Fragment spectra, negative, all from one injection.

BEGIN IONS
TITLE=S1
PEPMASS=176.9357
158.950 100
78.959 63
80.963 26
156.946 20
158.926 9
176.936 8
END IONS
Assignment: Reads as inorganic or metal-containing ion. (p = 0.80) The spectrum may be mixed. tR 12.3 min. Energy setting: 40.

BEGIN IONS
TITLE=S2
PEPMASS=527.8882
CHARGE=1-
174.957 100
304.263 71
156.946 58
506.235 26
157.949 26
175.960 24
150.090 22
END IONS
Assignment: Reads as inorganic or metal-containing ion. (p = 0.80). tR 12.3 min. Energy setting: 40.

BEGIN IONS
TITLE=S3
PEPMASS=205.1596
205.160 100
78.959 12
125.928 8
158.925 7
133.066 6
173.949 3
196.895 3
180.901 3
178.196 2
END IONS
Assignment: Likely formula C14H22O ([M-H]-, ion C14H21O-). tR 12.3 min. Energy setting: 40.

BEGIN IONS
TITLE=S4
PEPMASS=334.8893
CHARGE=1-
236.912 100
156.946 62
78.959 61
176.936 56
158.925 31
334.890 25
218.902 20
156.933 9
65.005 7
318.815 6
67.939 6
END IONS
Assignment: Reads as inorganic or metal-containing ion. (p = 0.80). tR 12.3 min. Energy setting: 40.

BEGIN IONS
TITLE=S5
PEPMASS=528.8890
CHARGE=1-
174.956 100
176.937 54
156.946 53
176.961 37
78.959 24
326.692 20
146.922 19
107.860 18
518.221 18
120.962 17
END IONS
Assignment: Reads as inorganic or metal-containing ion. (p = 0.80). tR 12.3 min. Energy setting: 40.

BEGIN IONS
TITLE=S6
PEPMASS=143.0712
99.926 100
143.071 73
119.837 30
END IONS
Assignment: Ion formula C7H11O3-; adduct and structure open. A better scan would help confirm this. The spectrum may be mixed. tR 12.3 min. Energy setting: 40.

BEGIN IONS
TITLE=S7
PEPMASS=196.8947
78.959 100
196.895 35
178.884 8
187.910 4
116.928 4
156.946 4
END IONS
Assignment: Reads as inorganic or metal-containing ion. (p = 0.80) The spectrum may be mixed. tR 12.3 min. Energy setting: 40.

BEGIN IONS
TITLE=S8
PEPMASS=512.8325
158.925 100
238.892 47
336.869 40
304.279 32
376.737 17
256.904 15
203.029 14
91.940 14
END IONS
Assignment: Reads as inorganic or metal-containing ion. (p = 0.80). tR 12.3 min. Energy setting: 40.

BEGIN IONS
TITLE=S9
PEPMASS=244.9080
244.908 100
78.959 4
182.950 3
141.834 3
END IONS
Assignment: Tentative composition C8Cl3N2O-. tR 12.3 min. Energy setting: 40.

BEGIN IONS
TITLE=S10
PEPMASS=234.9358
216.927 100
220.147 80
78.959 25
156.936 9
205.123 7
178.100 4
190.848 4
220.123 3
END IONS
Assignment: Reads as inorganic or metal-containing ion. (p = 0.80) The spectrum may be mixed. tR 12.3 min. Energy setting: 40.

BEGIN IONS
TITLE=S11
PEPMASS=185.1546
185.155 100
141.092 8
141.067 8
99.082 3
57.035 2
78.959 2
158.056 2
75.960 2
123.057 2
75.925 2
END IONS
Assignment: Ion formula C11H21O2-; adduct and structure open. tR 12.3 min. Energy setting: 40.

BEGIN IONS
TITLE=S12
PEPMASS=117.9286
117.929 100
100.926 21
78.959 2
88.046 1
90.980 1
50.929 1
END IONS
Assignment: Reads as inorganic or metal-containing ion. (p = 0.65). tR 12.3 min. Energy setting: 40.

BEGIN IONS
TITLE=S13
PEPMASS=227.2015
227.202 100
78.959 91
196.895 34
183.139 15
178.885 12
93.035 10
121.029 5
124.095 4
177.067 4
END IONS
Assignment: Tentative composition C14H27O2-. tR 12.3 min. Energy setting: 40.

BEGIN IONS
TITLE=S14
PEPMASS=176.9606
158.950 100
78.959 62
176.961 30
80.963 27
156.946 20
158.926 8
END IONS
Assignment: Reads as inorganic or metal-containing ion. (p = 0.80). tR 12.3 min. Energy setting: 40.

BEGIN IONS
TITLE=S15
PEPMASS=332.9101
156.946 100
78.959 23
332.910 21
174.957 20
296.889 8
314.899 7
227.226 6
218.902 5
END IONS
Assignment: Reads as inorganic or metal-containing ion. (p = 0.80). tR 12.3 min. Energy setting: 40.

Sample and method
MS platform: Thermo Q Exactive HF-X Orbitrap
This injection: run type: pooled QC; method: data-dependent MS/MS, negative mode; chromatography: HILIC; SeQuant ZIC- pHILIC (150 x 2.1mm,5um); material: Brain
Title: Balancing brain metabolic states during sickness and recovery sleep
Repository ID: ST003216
